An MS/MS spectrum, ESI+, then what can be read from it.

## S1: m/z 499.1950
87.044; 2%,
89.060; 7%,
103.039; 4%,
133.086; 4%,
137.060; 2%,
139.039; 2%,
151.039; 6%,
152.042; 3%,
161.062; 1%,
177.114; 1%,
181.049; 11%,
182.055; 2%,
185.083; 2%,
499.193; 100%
Likely O=C(CCc1ccc(O)cc1)CC(CCc1ccc(O)cc1)OC1OC(CO)C(O)C(O)C1O or a close isomer (C25H32O9, [M+Na]+). Likely class: Diarylheptanoids. This ion alone may not settle the call. Confidence 0.71. tR 2.9 min.
Assigned peaks: 87.044 C4H7O2+ | 89.060 C4H9O2+ | 103.039 C4H7O3+ | 137.060 C8H9O2+ | 139.039 C7H7O3+ | 151.039 C8H7O3+ | 181.049 C9H9O4+ | 499.193 C25H32NaO9+ precursor

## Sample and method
Source given for the study: environmental samples
Mass spectrometer: Q Exactive
Preparation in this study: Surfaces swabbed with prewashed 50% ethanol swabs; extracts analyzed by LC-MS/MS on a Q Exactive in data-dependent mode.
Extract: 50% ethanol swab
Setting: roommates apartment
Material: surface swab
Data set: MS Human Habitat Group 4
Repository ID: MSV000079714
